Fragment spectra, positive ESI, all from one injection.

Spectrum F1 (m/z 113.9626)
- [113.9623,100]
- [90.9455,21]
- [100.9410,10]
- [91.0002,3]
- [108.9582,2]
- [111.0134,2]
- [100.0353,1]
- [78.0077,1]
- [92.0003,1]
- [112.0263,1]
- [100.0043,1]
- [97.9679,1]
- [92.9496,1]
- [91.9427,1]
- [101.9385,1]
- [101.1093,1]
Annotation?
Reads as inorganic or metal-containing ion. A better scan would help confirm this. (p = 0.78). Observed at 14.9 min.

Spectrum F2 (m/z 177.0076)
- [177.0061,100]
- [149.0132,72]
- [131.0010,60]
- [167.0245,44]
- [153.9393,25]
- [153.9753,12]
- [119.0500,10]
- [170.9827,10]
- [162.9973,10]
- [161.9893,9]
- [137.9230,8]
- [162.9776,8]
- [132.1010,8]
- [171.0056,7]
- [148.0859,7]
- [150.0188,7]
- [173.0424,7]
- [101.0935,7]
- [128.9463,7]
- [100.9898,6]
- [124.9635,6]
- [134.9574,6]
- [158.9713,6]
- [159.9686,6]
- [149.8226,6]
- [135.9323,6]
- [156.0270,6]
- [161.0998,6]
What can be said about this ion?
Reads as metal adduct ion. A better scan would help confirm this. (p = 0.95). Observed at 14.8 min.

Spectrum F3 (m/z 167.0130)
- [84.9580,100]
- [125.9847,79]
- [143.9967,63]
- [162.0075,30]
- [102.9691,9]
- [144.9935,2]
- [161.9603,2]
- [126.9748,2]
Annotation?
Reads as inorganic or metal-containing ion. (p = 0.80). Observed at 14.8 min.

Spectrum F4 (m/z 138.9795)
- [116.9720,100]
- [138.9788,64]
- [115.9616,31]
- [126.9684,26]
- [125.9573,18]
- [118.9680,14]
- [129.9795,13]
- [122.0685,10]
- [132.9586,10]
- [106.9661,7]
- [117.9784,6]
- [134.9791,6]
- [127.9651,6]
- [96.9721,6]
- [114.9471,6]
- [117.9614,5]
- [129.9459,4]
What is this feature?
Reads as inorganic or metal-containing ion. (p = 0.80). Observed at 14.7 min.

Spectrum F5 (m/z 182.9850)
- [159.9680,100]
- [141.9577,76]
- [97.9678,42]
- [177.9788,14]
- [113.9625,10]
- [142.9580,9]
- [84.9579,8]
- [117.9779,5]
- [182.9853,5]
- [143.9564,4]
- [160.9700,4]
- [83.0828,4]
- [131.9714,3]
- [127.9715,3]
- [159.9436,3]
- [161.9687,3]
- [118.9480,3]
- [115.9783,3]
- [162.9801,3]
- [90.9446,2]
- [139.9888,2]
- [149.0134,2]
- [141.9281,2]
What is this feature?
Reads as inorganic or metal-containing ion. (p = 0.80). Observed at 14.8 min.

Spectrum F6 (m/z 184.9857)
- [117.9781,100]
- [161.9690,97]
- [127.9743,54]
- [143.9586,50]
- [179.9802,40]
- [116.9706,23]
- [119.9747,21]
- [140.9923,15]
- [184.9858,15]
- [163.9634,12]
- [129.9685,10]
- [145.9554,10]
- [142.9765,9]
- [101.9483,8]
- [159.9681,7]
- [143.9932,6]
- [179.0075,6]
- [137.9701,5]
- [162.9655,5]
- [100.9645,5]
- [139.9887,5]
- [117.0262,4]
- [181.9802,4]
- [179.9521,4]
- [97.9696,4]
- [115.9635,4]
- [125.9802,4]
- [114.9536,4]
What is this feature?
Reads as inorganic or metal-containing ion. (p = 0.80). Observed at 14.7 min.

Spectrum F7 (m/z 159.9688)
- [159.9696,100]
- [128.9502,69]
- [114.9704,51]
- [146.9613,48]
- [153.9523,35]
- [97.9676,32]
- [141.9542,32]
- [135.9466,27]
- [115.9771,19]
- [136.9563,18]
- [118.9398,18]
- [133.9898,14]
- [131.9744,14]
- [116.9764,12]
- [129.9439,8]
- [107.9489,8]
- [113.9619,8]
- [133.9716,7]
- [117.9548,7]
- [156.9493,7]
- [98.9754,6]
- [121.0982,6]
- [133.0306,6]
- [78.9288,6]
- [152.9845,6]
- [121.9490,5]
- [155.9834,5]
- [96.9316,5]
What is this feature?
Reads as inorganic or metal-containing ion. (p = 0.80). Observed at 14.9 min.

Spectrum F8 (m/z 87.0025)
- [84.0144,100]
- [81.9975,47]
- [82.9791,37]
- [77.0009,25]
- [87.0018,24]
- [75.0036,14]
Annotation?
Reads as inorganic or metal-containing ion. A better scan would help confirm this. (p = 0.78). Observed at 14.9 min.

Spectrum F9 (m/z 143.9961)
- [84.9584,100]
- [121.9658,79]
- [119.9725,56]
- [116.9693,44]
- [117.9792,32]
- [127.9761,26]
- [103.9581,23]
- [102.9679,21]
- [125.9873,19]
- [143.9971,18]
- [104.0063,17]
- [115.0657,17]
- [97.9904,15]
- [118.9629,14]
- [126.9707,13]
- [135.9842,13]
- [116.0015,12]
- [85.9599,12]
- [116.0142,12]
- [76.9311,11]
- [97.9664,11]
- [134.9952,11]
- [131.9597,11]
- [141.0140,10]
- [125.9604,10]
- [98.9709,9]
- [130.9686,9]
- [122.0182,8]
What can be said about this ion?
Reads as inorganic or metal-containing ion. (p = 0.65). Observed at 14.8 min.

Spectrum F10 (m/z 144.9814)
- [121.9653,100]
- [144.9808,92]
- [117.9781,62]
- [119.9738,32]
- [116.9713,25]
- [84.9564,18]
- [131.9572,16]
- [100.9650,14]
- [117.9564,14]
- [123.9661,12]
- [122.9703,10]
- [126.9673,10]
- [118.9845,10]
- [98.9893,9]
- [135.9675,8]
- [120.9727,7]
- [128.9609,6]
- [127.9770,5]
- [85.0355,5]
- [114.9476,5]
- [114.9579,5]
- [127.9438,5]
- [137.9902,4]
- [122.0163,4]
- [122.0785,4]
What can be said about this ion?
Reads as inorganic or metal-containing ion. (p = 0.80). Observed at 14.7 min.

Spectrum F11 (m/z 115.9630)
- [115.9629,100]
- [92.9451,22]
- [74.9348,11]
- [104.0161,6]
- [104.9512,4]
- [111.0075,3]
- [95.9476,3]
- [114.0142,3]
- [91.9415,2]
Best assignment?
Reads as inorganic or metal-containing ion. (p = 0.65). Observed at 14.7 min.

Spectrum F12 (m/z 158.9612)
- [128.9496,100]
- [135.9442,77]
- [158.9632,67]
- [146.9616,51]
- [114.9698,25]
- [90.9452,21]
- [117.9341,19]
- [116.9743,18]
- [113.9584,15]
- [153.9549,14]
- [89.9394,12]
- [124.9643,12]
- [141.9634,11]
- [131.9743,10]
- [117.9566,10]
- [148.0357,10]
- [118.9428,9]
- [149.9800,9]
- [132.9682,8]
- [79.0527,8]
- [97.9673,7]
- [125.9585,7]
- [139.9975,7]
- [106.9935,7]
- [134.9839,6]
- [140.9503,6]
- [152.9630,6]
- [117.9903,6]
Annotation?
Reads as inorganic or metal-containing ion. (p = 0.80). Observed at 14.8 min.

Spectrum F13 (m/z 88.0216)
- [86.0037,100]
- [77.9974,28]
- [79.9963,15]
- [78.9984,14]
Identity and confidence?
Ion formula C3H6NS+; adduct and structure open. A better scan would help confirm this. Observed at 14.7 min.

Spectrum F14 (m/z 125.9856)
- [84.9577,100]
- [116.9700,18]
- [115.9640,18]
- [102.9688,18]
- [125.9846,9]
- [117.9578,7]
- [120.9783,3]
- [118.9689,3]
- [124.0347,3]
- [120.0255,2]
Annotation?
Reads as inorganic or metal-containing ion. (p = 0.80). Observed at 14.8 min.

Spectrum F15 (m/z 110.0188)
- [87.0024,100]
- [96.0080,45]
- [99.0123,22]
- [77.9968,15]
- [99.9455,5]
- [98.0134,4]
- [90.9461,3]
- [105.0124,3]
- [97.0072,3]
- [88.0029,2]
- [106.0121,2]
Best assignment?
Likely magnesium adduct ion: MgC2H7O2Na+. (p = 0.81). Observed at 14.9 min.

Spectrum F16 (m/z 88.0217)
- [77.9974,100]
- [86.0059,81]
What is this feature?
Ion formula C3H6NS+; adduct and structure open. A better scan would help confirm this. Observed at 14.8 min.

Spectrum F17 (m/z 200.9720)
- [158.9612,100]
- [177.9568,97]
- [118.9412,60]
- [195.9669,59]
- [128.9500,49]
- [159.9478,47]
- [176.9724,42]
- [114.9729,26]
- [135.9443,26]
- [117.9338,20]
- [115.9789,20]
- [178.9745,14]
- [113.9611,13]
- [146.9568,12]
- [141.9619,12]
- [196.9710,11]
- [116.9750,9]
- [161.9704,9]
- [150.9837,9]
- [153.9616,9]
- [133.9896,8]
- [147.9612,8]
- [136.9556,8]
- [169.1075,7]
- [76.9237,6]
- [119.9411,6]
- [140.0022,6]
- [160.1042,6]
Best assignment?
Reads as inorganic or metal-containing ion. (p = 0.80). Observed at 14.9 min.

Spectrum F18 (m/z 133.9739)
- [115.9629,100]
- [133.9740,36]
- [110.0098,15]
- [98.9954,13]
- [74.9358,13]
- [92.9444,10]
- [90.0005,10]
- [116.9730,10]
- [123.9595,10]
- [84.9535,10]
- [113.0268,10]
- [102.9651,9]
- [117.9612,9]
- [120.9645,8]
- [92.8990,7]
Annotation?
Reads as inorganic or metal-containing ion. (p = 0.65). Observed at 14.7 min.

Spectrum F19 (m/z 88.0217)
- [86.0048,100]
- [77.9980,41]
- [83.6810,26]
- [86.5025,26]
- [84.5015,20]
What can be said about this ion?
Ion formula C3H6NS+; adduct and structure open. A better scan would help confirm this. Observed at 14.8 min.

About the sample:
Organism or sample type: Mus musculus
Mass spectrometer: maXis
Preparation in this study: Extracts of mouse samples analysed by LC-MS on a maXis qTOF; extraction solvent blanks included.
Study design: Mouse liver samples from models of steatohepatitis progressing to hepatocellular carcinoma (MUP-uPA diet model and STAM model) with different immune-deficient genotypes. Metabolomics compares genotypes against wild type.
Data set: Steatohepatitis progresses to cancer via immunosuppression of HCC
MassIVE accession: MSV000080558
